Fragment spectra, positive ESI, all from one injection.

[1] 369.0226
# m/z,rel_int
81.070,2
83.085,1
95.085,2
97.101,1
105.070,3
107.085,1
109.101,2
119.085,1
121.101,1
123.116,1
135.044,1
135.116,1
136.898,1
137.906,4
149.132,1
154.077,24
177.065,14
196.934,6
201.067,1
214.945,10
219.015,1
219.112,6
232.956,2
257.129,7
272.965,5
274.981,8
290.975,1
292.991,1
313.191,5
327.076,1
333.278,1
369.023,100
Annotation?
Reads as inorganic or metal-containing ion. A better scan would help confirm this. Estimated probability 0.77. Observed at 5.8 min.

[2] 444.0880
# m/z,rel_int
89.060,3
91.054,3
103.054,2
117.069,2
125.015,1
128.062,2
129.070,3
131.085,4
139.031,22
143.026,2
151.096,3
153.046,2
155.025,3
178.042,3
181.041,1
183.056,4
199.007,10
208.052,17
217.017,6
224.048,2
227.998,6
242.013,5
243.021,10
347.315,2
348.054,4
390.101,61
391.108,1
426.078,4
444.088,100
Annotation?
Low-mass fragments fit 131.085 C10H11+, 91.054 C7H7+. Candidate ion formulas, none certain: C19H23ClNO7S+ (97% of fragment height). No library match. Observed at 5.9 min.

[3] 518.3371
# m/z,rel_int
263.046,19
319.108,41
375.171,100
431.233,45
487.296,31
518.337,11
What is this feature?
Mass differences fit CH5N to 487.296. Candidate ion formulas, none certain: C30H49NO4P+ (100% of fragment height). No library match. Observed at 5.9 min.

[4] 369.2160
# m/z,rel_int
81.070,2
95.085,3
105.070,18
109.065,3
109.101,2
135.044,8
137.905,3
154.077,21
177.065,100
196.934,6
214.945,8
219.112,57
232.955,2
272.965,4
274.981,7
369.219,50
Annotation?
Low-mass fragments fit 105.070 C8H9+. Candidate ion formulas, none certain: C22H29N2O3+ (74% of fragment height). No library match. Observed at 5.9 min.

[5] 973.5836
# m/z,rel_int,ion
263.046,22,C13H12O4P+
319.108,43,C17H20O4P+
375.171,100,C21H28O4P+
431.233,42,
487.295,17,
Identity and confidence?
Ion formula probably C58H87O8P2+. Estimated probability 0.83. Observed at 5.9 min.
Structure candidates for C29H43O4P [2M+H]+, most likely first: 0.30 CC(C)(C)c1cc2c(c(C(C)(C)C)c1)OP(=O)(O)Oc1c(cc(C(C)(C)C)cc1C(C)(C)C)C2 | 0.70 other

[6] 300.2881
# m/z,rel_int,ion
81.070,12,C6H9+
83.085,10,C6H11+
85.101,16,C6H13+
95.085,21,C7H11+
97.101,6,C7H13+
109.101,12,C8H13+ (loss of C10H25NO2)
111.116,2,
123.116,4,C9H15+ (loss of C9H23NO2)
137.132,2,
239.236,4,C16H31O+ (loss of C2H7NO)
282.278,25,C18H36NO+ (loss of H2O)
283.262,87,C18H35O2+ (loss of NH3)
300.288,100,C18H38NO2+ (precursor)
Annotation?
Likely Palmitoylethanolamide, CCCCCCCCCCCCCCCC(=O)NCCO or a close isomer (C18H37NO2, [M+H]+). Likely class: Organonitrogen compounds. Estimated probability 0.76. Observed at 5.9 min.
Structure candidates for C18H37NO2 [M+H]+, most likely first: 0.76 Palmitoylethanolamide, CCCCCCCCCCCCCCCC(=O)NCCO | 0.04 2-aminoethyl hexadecanoate, CCCCCCCCCCCCCCCC(=O)OCCN | 0.20 other

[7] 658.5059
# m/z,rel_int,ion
87.044,10,C4H7O2+
89.060,100,C4H9O2+
133.085,66,C6H13O3+
177.112,23,C8H17O4+
215.128,3,
328.188,4,
329.678,3,
349.048,2,
410.247,3,
422.712,3,
459.280,10,C20H43O11+ (loss of C13H29N)
532.260,9,
What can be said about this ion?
Ion C33H72NO11+, likely [M+NH4]+ of C33H68O11; structure open. Estimated probability 0.78. Observed at 6.0 min.
Structure candidates for C33H68O11 [M+NH4]+, most likely first: 0.23 C13-Alcohol-10-ethoxylate, CCCCCCCCCCCCCOCCOCCOCCOCCOCCOCCOCCOCCOCCOCCO | 0.20 CCCCCCCCCCCC(C)OCCOCCOCCOCCOCCOCCOCCOCCOCCOCCO | 0.05 CC(C)CCCCCCCCCCOCCOCCOCCOCCOCCOCCOCCOCCOCCOCCO | 0.52 other

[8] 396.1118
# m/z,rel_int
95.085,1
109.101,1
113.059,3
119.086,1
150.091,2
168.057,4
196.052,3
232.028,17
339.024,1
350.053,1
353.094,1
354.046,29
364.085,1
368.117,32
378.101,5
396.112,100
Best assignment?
Mass differences fit H2O to 378.101, CO to 368.117. Low-mass fragments fit 113.059 C6H9O2+. No confident formula. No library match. Observed at 5.9 min.

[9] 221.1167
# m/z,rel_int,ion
90.977,10,
105.070,6,C8H9+ (loss of C5H8O3)
107.085,28,C8H11+ (loss of C5H6O3)
119.085,3,
133.064,100,C9H9O+ (loss of C4H8O2)
151.075,32,C9H11O2+ (loss of C4H6O)
221.117,26,C13H17O3+ (precursor)
Which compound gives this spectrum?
Ion C13H17O3+, likely [M+H]+ of C13H16O3; structure open. Likely class: Benzene and substituted derivatives. Estimated probability 0.81. Observed at 5.8 min.
Structure candidates for C13H16O3 [M+H]+, most likely first: 0.05 Cc1cc(C)cc(C(=O)OCC=CCO)c1 (in silico) | 0.05 Cc1ccc(C(=O)OCC=CCO)c(C)c1 (in silico) | 0.04 Cc1cccc(C(=O)OCC=CCO)c1C (in silico) | 0.86 other

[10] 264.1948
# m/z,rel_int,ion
113.059,6,C6H9O2+ (loss of C10H17N)
137.047,18,C7H7NO2+•
152.070,91,C8H10NO2+ (loss of C8H16)
246.231,2,
264.195,100,C16H26NO2+ (precursor)
Annotation?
Ion C16H26NO2+, likely [M+H]+ of C16H25NO2; structure open. Estimated probability 0.85. Observed at 5.8 min.

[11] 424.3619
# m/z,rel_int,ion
85.101,18,C6H13+
87.044,2,
89.060,100,
97.101,3,
99.117,3,
107.070,4,
111.117,3,
133.086,61,
151.096,5,C6H15O4+
169.195,2,
177.112,11,
195.123,3,
239.148,26,C10H23O6+ (loss of C12H27N)
257.247,6,
407.336,33,C22H47O6+ (loss of NH3)
Annotation?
Likely Laureth-5, CCCCCCCCCCCCOCCOCCOCCOCCOCCO or a close isomer (C22H46O6, [M+NH4]+). Likely class: Organooxygen compounds. Estimated probability 0.82. Observed at 5.8 min.
Structure candidates for C22H46O6 [M+NH4]+, most likely first: 0.82 Laureth-5, CCCCCCCCCCCCOCCOCCOCCOCCOCCO | 0.18 other

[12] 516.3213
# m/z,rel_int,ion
89.060,2,
105.070,5,C8H9+
109.065,2,
149.096,3,
174.066,2,
174.091,5,C11H12NO+
193.133,13,C11H17N2O+
263.046,22,
281.164,5,C18H21N2O+
282.148,2,
319.108,44,C19H15N2O3+ (loss of C13H27N)
323.211,11,C21H27N2O+ (loss of C11H15NO2)
324.169,4,
324.196,4,
341.222,2,
366.151,2,
375.171,100,C23H23N2O3+ (loss of C9H19N)
431.233,43,C27H31N2O3+ (loss of C5H11N)
474.274,10,C29H36N3O3+ (loss of C3H6)
487.296,22,C31H39N2O3+ (loss of CH3N)
516.322,4,C32H42N3O3+ (precursor)
What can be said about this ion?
Ion formula probably C32H42N3O3+. A better scan would help confirm this. Estimated probability 0.76. Observed at 5.9 min.

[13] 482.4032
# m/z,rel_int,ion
89.060,100,
107.070,2,
133.086,67,
177.112,21,
195.122,4,C8H19O5+
239.148,4,C10H23O6+
283.174,64,C12H27O7+ (loss of C13H29N)
Which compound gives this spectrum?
Ion C25H56NO7+, likely [M+NH4]+ of C25H52O7; structure open. Likely class: Organooxygen compounds. Estimated probability 0.89. Observed at 6.0 min.
Structure candidates for C25H52O7 [M+NH4]+, most likely first: 0.27 CCCCCCCCCCCCCOCCOCCOCCOCCOCCOCCO | 0.08 CCCCCCCCCCCC(C)OCCOCCOCCOCCOCCOCCO (in silico) | 0.65 other

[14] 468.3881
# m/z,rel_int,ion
85.101,17,C6H13+
87.044,2,
89.060,100,
97.101,4,
99.117,3,
107.070,2,
111.117,3,
113.132,2,
117.091,3,
133.086,54,
177.112,20,
195.122,3,
239.148,3,
257.247,8,C16H33O2+
283.174,18,C12H27O7+ (loss of C12H27N)
301.273,3,
308.294,2,
447.346,2,
451.361,22,C24H51O7+ (loss of NH3)
Annotation?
Ion C24H54NO7+, likely [M+NH4]+ of C24H50O7; structure open. Likely class: Organooxygen compounds. Estimated probability 0.82. Observed at 5.8 min.
Structure candidates for C24H50O7 [M+NH4]+, most likely first: 0.38 Hexaethylene glycol monododecyl ether, CCCCCCCCCCCCOCCOCCOCCOCCOCCOCCO | 0.05 CCCCCCCCCCC(C)OCCOCCOCCOCCOCCOCCO (in silico) | 0.57 other

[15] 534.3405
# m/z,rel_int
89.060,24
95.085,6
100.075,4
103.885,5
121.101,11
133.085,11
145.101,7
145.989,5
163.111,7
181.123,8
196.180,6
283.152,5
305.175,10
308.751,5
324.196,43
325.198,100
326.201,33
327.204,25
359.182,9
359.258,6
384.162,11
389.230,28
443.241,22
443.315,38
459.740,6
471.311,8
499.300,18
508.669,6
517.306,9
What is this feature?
The ion is C30H48NO7+. A better scan would help confirm this. Observed at 5.8 min.

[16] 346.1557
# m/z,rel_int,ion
119.085,1,
122.059,1,
134.096,4,C9H12N+
137.095,1,
147.080,2,C10H11O+ (loss of C10H14ClNO)
149.083,1,
149.095,1,
160.075,1,
162.091,4,C10H12NO+ (loss of C10H13ClO)
164.106,25,C10H14NO+ (loss of C10H11ClO)
171.056,1,
183.044,1,
196.051,2,C10H11ClNO+ (loss of C10H14O)
198.067,36,C10H13ClNO+ (loss of C10H12O)
245.059,2,
260.046,1,
261.054,1,
267.124,1,
268.132,2,C17H18NO2+ (loss of C3H7Cl)
273.090,1,
274.061,4,C15H13ClNO2+ (loss of C5H12)
288.077,1,C16H15ClNO2+ (loss of C4H10)
289.121,2,
302.092,14,C17H17ClNO2+ (loss of C3H8)
303.100,21,C17H18ClNO2+•
304.108,6,C17H19ClNO2+ (loss of C3H6)
305.116,6,C17H20ClNO2+•
310.178,2,C20H24NO2+ (loss of HCl)
311.186,5,C20H25NO2+•
316.108,1,
318.124,12,C18H21ClNO2+ (loss of C2H4)
318.159,1,
328.145,1,
330.124,5,C19H21ClNO2+ (loss of CH4)
331.132,11,C19H22ClNO2+•
346.155,100,C20H25ClNO2+ (precursor)
Best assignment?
Ion C20H25ClNO2+, likely [M+H]+ of C20H24ClNO2; structure open. Estimated probability 0.81. Observed at 6.0 min.
Structure candidates for C20H24ClNO2 [M+H]+, most likely first: 0.11 CC1=CC(=O)C(C(C)C)=CC1=Nc1cc(C(C)C)c(O)c(Cl)c1C (in silico) | 0.89 other

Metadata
Organism: Homo sapiens
Instrument: Q Exactive
Clinical group: no disease reported
Method: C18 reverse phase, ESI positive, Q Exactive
Extract: methanol-water (1:1)
Material: tooth powder
Title: phase2 1000 teeth
Accession: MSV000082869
